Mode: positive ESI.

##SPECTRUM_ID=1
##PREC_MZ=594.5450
mz 576.5336 abund 100 C37H70NO3+ (H2O lost)
mz 290.2840 abund 57 C20H36N+
mz 558.5231 abund 36 C37H68NO2+ (2 H2O lost)
mz 308.2943 abund 15 C20H38NO+
mz 286.2725 abund 14 C17H36NO2+
mz 382.3241 abund 11
mz 273.2555 abund 10 C20H33+
mz 324.2931 abund 6 C20H38NO2+
mz 291.2695 abund 6 C20H35O+
mz 286.2877 abund 5
mz 594.5427 abund 4 precursor
mz 356.3590 abund 3
mz 352.2965 abund 3
mz 95.0850 abund 2
mz 96.0810 abund 2
mz 382.3009 abund 2
mz 105.0751 abund 2
mz 276.2619 abund 2
//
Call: Probably Cer 37:2;O3, C37H71NO4, as [M+H]+. tR 677 s.

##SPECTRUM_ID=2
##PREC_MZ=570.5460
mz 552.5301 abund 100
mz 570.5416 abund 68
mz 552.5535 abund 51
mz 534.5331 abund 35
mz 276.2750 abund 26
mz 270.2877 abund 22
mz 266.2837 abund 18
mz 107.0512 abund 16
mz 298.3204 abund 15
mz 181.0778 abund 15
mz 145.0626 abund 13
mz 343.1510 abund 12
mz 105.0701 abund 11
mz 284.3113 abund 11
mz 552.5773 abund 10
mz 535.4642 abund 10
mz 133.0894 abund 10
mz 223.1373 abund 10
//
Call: Best ion formula, uncertain: C35H72NO4+. tR 678 s.

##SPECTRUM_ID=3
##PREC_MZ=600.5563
mz 582.5452 abund 100 C36H72NO4+ (H2O lost)
mz 600.5555 abund 78 precursor
mz 282.2797 abund 40 C18H36NO+
mz 564.5337 abund 24 C36H70NO3+ (2 H2O lost)
mz 300.2885 abund 16 C18H38NO2+
mz 264.2691 abund 13 C18H34N+
mz 383.3142 abund 11
mz 265.2541 abund 6 C18H33O+
mz 439.3746 abund 5
mz 270.2788 abund 5 C17H36NO+
mz 546.5163 abund 5
mz 411.3437 abund 4
mz 582.4976 abund 3
mz 252.2675 abund 3
mz 60.0453 abund 3
mz 583.4439 abund 2
mz 583.5218 abund 2
mz 342.3036 abund 2
//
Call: Likely formula C36H73NO5 ([M+H]+, ion C36H74NO5+). Class: Sphingolipids. tR 685 s.

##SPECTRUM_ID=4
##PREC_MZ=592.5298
mz 538.4910 abund 100
mz 574.5121 abund 94
mz 574.5291 abund 90
mz 592.5255 abund 67 precursor
mz 526.5012 abund 60 C36H64NO+ (CH6O3 lost)
mz 556.5109 abund 55 C37H66NO2+ (2 H2O lost)
mz 304.2741 abund 55
mz 376.3293 abund 41
mz 388.3442 abund 39 C22H46NO4+
mz 280.2539 abund 35
mz 276.2715 abund 35 C19H34N+
mz 394.3419 abund 31
mz 276.2591 abund 30
mz 280.2724 abund 28
mz 510.4781 abund 27
mz 575.5190 abund 25
mz 97.1014 abund 23 C7H13+
mz 81.0695 abund 19 C6H9+
//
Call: Best ion formula, uncertain: C37H70NO4+. tR 673 s.

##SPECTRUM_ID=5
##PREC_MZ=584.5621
mz 566.5466 abund 100 C36H72NO3+ (H2O lost)
mz 584.5554 abund 42 precursor
mz 300.2922 abund 13 C18H38NO2+
mz 284.2939 abund 11 C18H38NO+
mz 548.5541 abund 10
mz 327.2829 abund 8
mz 195.0379 abund 8
mz 549.4856 abund 7
mz 282.2742 abund 6
mz 107.0516 abund 5
mz 294.3099 abund 3
mz 266.2917 abund 3
mz 566.5002 abund 3
mz 97.1000 abund 3
mz 163.0792 abund 2
mz 121.0705 abund 2
mz 264.2754 abund 2
mz 43.0573 abund 2
//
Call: Tentatively the lipid Cer 36:0;O3 (C36H73NO4, [M+H]+). This scan alone may not settle the call. tR 694 s.

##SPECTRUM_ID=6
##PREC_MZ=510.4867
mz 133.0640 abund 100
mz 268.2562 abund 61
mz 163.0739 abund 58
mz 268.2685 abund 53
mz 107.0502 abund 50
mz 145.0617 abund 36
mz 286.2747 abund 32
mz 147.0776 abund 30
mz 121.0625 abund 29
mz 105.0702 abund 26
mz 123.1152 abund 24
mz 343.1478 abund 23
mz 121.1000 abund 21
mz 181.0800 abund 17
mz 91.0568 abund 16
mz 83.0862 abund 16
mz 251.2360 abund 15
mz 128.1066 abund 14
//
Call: Best ion formula, uncertain: C32H64NO3+. This ion alone may not settle the call. tR 676 s.

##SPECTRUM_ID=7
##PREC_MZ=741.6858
mz 646.6271 abund 100 C46H80N+ (C2H9NO3 lost)
mz 723.6823 abund 68 C48H87N2O2+ (H2O lost)
mz 682.6440 abund 52 C46H84NO2+ (C2H5NO lost)
mz 741.6855 abund 28 precursor
mz 664.6529 abund 23
mz 381.3825 abund 14 C24H49N2O+
mz 682.6938 abund 12 C47H88NO+ (CHNO2 lost)
mz 384.3201 abund 12
mz 442.4095 abund 11 C30H52NO+
mz 382.3836 abund 11
mz 663.6422 abund 11 C42H83N2O3+ (C6H6 lost)
mz 401.3460 abund 10 C27H45O2+
mz 681.6215 abund 9 C46H81O3+ (C2H8N2 lost)
mz 442.3870 abund 8
mz 645.6306 abund 8
mz 459.4393 abund 7
mz 442.4232 abund 6 C27H56NO3+
mz 105.0708 abund 6 C8H9+
//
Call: Best ion formula, uncertain: C48H89N2O3+. tR 683 s.

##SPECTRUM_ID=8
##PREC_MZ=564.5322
mz 546.5238 abund 100 C36H68NO2+ (H2O lost)
mz 276.2679 abund 64 C19H34N+
mz 290.2834 abund 26 C20H36N+
mz 278.2857 abund 25 C19H36N+
mz 294.2831 abund 24
mz 319.2827 abund 22
mz 371.0510 abund 21
mz 264.2704 abund 20 C18H34N+
mz 262.2556 abund 15 C18H32N+
mz 360.3322 abund 14
mz 252.2730 abund 12
mz 277.2269 abund 12
mz 547.3154 abund 10
mz 318.2839 abund 9
mz 270.2835 abund 8
mz 528.4988 abund 8
mz 304.2938 abund 7
mz 361.3350 abund 7
//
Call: Likely formula C36H69NO3 ([M+H]+, ion C36H70NO3+). tR 677 s.

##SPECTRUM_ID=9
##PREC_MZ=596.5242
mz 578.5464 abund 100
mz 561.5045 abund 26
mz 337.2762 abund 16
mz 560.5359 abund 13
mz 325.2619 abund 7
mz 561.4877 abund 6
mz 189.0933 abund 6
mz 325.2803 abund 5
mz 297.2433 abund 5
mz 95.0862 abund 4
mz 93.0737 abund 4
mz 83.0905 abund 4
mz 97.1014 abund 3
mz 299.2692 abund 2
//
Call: Likely inorganic or metal-containing ion. tR 673 s.

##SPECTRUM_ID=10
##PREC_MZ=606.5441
mz 304.3024 abund 100 C21H38N+
mz 588.5393 abund 99 C38H70NO3+ (H2O lost)
mz 588.4733 abund 57
mz 266.2475 abund 48 C17H32NO+
mz 287.2735 abund 46 C21H35+
mz 362.3074 abund 43 C23H40NO2+
mz 589.4448 abund 38
mz 570.5330 abund 37
mz 588.5745 abund 28
mz 380.3158 abund 23 C23H42NO3+
mz 578.5658 abund 19
mz 570.5576 abund 19
mz 552.5176 abund 18 C38H66NO+ (3 H2O lost)
mz 264.1635 abund 16
mz 334.2563 abund 14
mz 524.5067 abund 13 C33H66NO3+ (C5H6O lost)
mz 588.5144 abund 12
mz 334.2295 abund 11
//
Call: Best ion formula, uncertain: C38H72NO4+. tR 683 s.

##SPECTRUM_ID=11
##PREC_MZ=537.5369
mz 282.2787 abund 100 C18H36NO+
mz 281.2982 abund 59 C18H37N2+
mz 281.0585 abund 32
mz 327.9656 abund 27
mz 283.0522 abund 25
mz 282.0521 abund 23
mz 537.5394 abund 21 precursor
mz 147.0638 abund 16
mz 299.3059 abund 12 C18H39N2O+
mz 395.1801 abund 9
mz 326.9542 abund 8
mz 504.0990 abund 7
mz 299.3146 abund 5
mz 73.0470 abund 1
//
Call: Best ion formula, uncertain: C34H69N2O2+. tR 688 s.
Structure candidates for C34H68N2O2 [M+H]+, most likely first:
N-[2-(hexadecanoylamino)ethyl]hexadecanamide, CCCCCCCCCCCCCCCC(=O)NCCNC(=O)CCCCCCCCCCCCCCC, p=0.35
2-hexyl-N-[2-(2-hexyldecanoylamino)ethyl]decanamide, CCCCCCCCC(CCCCCC)C(=O)NCCNC(=O)C(CCCCCC)CCCCCCCC, p=0.05
something else, p=0.60

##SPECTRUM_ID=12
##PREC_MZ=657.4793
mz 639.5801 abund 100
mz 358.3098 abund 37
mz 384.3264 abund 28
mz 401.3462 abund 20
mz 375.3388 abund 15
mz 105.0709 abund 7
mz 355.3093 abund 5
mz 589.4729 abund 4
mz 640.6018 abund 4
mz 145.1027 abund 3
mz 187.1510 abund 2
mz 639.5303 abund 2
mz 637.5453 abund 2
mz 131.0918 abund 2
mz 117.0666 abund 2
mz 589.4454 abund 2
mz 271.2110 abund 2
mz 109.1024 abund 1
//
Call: Best ion formula, uncertain: C39H70KO5+. This ion alone may not settle the call. Some main peaks are unassigned, so the spectrum may be mixed. tR 690 s.

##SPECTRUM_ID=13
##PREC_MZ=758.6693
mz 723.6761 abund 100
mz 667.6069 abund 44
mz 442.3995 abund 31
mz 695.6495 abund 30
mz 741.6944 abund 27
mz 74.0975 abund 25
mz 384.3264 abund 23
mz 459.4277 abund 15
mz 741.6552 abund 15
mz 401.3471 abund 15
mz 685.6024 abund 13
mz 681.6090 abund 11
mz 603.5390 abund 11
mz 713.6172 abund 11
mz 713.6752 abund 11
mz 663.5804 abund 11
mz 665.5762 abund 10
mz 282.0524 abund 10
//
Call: Precursor loses C2H7N to 713.6172, C3H9NO2 to 667.6069. Small ions: 74.0975 C4H12N+. tR 683 s.

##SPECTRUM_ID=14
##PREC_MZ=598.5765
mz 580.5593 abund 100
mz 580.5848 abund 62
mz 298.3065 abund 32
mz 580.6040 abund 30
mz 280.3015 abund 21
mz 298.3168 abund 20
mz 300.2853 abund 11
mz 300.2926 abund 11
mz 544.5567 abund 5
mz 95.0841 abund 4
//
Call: Best ion formula, uncertain: C37H76NO4+. This scan alone may not settle the call. tR 688 s.

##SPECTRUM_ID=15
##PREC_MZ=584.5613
mz 566.5467 abund 100 C36H72NO3+ (H2O lost)
mz 584.5566 abund 26 precursor
mz 280.2989 abund 15 C19H38N+
mz 266.2840 abund 12 C18H36N+
mz 548.5511 abund 11
mz 284.2974 abund 9 C18H38NO+
mz 298.3082 abund 7 C19H40NO+
mz 286.2729 abund 4
mz 549.4708 abund 3
mz 97.1001 abund 2
mz 81.0674 abund 2
mz 60.0473 abund 2
mz 266.3003 abund 2
mz 95.0887 abund 1
//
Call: Tentatively the lipid Cer 36:0;O3 (C36H73NO4, [M+H]+). tR 674 s.

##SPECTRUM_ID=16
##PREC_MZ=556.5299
mz 538.5172 abund 100 C34H68NO3+ (H2O lost)
mz 556.5280 abund 32 precursor
mz 284.2937 abund 13 C18H38NO+
mz 266.2849 abund 12 C18H36N+
mz 520.5076 abund 8 C34H66NO2+ (2 H2O lost)
mz 272.2580 abund 4 C16H34NO2+
mz 254.2816 abund 2
mz 539.5215 abund 1
mz 81.0713 abund 1
mz 95.0873 abund 1
//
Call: Probably Cer 34:0;O3, C34H69NO4, as [M+H]+. tR 682 s.

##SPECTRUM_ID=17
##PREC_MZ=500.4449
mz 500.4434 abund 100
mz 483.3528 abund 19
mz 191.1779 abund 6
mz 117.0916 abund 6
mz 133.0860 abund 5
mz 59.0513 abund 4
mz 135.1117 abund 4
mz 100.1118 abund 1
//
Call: Small ions: 135.1117 C5H15N2O2+, 100.1118 C6H14N+. tR 680 s.

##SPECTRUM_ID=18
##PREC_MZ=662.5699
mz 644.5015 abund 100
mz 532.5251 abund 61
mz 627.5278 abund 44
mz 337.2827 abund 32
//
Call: Best ion formula, uncertain: C41H76NO5+. tR 689 s.

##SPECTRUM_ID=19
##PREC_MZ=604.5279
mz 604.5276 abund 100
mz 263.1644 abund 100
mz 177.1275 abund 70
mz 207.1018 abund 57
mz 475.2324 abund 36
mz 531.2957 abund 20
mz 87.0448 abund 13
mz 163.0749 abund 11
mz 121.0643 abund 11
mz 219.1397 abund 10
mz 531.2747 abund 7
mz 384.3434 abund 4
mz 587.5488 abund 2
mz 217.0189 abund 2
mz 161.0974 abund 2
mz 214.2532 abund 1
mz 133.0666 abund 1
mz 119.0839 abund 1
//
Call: Composition C36H71NNaO4+; not identified further. This ion alone may not settle the call. tR 679 s.

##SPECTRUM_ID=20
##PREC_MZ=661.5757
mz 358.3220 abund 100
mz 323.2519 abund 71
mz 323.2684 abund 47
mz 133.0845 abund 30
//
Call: Likely formula C40H78O5 ([M+Na]+, ion C40H78NaO5+). This ion alone may not settle the call. tR 673 s.

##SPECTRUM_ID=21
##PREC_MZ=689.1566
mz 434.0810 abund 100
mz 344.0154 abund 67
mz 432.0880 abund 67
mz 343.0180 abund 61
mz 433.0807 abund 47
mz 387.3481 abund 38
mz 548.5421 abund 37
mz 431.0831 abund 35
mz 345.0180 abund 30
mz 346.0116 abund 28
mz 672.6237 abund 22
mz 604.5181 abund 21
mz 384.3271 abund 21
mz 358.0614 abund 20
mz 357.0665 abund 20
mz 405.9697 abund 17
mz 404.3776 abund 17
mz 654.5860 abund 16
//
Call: Ranked ion formulas (unconfirmed): C28H33O20+ (66% of fragment height). tR 672 s.

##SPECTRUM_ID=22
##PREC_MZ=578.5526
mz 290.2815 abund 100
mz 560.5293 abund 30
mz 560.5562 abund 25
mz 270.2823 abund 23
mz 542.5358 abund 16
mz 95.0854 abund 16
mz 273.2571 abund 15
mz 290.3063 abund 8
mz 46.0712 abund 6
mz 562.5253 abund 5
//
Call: Best ion formula, uncertain: C37H72NO3+. This scan alone may not settle the call. tR 689 s.

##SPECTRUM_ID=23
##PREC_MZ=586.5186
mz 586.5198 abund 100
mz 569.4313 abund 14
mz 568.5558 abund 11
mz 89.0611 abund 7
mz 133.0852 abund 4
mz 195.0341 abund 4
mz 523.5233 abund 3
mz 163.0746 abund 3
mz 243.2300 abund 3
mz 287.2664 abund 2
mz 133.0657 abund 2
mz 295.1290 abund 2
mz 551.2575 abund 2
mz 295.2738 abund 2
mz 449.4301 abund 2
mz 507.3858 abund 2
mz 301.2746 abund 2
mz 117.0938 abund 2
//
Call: Small ions: 89.0611 C4H9O2+. Commonly read as 89.0611 (polyethylene glycol unit), though other structures fit. tR 679 s.

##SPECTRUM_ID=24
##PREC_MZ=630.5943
mz 358.3084 abund 100 C24H40NO+
mz 613.5650 abund 99 C40H73N2O2+ (NH3 lost)
mz 375.3351 abund 33 C24H43N2O+
mz 105.0706 abund 12 C8H9+
mz 613.4529 abund 9
mz 133.0865 abund 5
mz 89.0597 abund 5
mz 630.5911 abund 5 precursor
mz 386.3448 abund 4 C26H44NO+
mz 330.2765 abund 4
mz 562.5171 abund 3
mz 177.1147 abund 3
mz 122.0974 abund 2
mz 403.3620 abund 2
mz 243.2377 abund 2
mz 445.3231 abund 2
mz 339.3102 abund 1
mz 612.5620 abund 1
//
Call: [M+NH4]+ of C40H72N2O2; a weak lead is CCCCCCCCCCCCCCCC(=O)NCc1cccc(CNC(=O)CCCCCCCCCCCCCCC)c1 or something close to it. tR 676 s.
Structure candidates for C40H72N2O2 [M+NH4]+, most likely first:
CCCCCCCCCCCCCCCC(=O)NCc1cccc(CNC(=O)CCCCCCCCCCCCCCC)c1, p=0.68
something else, p=0.32

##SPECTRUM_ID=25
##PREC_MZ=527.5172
mz 268.2633 abund 100 C17H34NO+
mz 510.4877 abund 58 C32H64NO3+ (NH3 lost)
mz 251.2354 abund 39 C17H31O+
mz 299.2744 abund 29
mz 286.2719 abund 20 C17H36NO2+
mz 233.2252 abund 16 C17H29+
mz 298.2759 abund 16 C18H36NO2+
mz 509.5180 abund 13
mz 527.5189 abund 13 precursor
mz 95.0851 abund 11 C7H11+
mz 83.0858 abund 9 C6H11+
mz 286.2887 abund 9
mz 123.1163 abund 9 C9H15+
mz 121.1025 abund 8 C9H13+
mz 135.1158 abund 8 C10H15+
mz 114.0890 abund 7
mz 155.1415 abund 7
mz 137.1296 abund 6
//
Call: Best ion formula, uncertain: C32H67N2O3+. tR 677 s.

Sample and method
Source given for the study: unidentified soil organisms
Instrument: TripleTOF 5600
Sample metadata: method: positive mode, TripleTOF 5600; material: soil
Project: Nitrogen deposition soil samples
Repository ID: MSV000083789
